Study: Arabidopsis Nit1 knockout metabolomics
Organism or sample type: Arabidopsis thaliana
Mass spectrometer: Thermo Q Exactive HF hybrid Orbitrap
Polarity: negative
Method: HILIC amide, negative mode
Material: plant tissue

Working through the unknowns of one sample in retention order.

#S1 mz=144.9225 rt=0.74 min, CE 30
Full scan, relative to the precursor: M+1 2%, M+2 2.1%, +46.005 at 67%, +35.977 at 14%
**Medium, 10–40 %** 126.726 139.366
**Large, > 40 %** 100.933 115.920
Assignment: Likely inorganic or metal-containing ion. (p = 0.80)

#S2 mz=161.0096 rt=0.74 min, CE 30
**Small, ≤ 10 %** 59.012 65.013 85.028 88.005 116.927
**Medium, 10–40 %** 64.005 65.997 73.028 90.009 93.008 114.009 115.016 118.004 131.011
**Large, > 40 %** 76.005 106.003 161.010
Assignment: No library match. Formula: undetermined. Losses from the precursor: HNCO to 118.004. The spectrum may be mixed.

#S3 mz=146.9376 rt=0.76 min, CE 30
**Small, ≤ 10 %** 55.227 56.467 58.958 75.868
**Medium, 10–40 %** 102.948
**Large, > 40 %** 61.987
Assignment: Likely inorganic or metal-containing ion. A better scan would help confirm this. (p = 0.75) The spectrum may be mixed.

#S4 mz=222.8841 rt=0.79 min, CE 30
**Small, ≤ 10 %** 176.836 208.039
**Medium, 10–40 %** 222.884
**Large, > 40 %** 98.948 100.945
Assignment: Likely inorganic or metal-containing ion. A better scan would help confirm this. (p = 0.78)

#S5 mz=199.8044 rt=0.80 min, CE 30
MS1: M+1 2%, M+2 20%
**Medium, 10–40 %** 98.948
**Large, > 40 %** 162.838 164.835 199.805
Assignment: Likely inorganic or metal-containing ion. A better scan would help confirm this. (p = 0.78)

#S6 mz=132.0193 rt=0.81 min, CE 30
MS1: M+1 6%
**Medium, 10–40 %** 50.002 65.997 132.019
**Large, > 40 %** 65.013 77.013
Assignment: Ion formula probably C6H2N3O-. (p = 0.83).
Peaks:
50.002: C3N-
65.013: C3HN2-
65.997: C3NO-
77.013: C4HN2-
132.019: C6H2N3O- (precursor)

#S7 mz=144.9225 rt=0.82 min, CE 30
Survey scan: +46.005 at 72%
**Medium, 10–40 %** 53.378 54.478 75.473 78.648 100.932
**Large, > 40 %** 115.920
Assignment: Likely inorganic or metal-containing ion. (p = 0.80)

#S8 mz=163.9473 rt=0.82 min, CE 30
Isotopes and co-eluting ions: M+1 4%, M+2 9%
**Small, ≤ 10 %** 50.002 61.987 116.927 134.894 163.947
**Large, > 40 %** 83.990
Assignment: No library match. Formula candidates: C3H2NO3S2- 0.66. The first would be C3H3NO3S2 as [M-H]-. Losses from the precursor: SO3 to 83.990.

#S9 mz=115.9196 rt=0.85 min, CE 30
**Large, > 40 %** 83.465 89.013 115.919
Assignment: Likely inorganic or metal-containing ion. A better scan would help confirm this. (p = 0.77)

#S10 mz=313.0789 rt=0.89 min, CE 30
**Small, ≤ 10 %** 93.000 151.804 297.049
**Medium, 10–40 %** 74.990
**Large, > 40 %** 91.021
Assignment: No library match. Formula candidates: C11H21O6S2- 0.52. The first would be C11H22O6S2 as [M-H]-. Assuming C11H21O6S2-: fragment formulas: 91.021 C3H7OS-, 74.990 C2H3OS-.

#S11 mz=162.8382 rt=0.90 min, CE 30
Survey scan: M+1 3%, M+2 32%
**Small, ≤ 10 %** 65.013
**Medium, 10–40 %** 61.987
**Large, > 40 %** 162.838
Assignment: Likely inorganic or metal-containing ion. A better scan would help confirm this. (p = 0.78)

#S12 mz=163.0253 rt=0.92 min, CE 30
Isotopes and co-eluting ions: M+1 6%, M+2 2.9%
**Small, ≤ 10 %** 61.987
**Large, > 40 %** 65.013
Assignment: Ion formula probably C5H7O6-. Another ion of the same compound would help confirm this. Some main peaks are unassigned, so the spectrum may be mixed.

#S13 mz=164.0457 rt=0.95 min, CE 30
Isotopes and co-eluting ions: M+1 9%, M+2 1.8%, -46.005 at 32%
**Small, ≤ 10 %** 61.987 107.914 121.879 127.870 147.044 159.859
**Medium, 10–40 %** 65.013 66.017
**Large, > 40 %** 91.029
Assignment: Ion formula probably C7H6N3O2-. Another ion of the same compound would help confirm this. (p = 0.79).
Peaks:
65.013: C3HN2-
91.029: C5H3N2-

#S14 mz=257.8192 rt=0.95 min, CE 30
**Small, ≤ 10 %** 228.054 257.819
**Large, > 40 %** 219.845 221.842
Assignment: Likely inorganic or metal-containing ion. (p = 0.80)

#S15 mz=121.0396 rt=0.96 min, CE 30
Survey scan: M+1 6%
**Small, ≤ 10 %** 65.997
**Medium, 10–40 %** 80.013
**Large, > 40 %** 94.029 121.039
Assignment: Likely formula C6H6N2O ([M-H]-, ion C6H5N2O-). (p = 0.87).
Peaks:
65.997: C3NO-
80.013: C4H2NO-
94.029: C5H4NO-
121.039: C6H5N2O- (precursor)

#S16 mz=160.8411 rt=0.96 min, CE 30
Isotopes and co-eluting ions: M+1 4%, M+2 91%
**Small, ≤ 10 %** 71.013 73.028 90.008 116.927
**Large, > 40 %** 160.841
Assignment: Likely inorganic or metal-containing ion. A better scan would help confirm this. (p = 0.78)
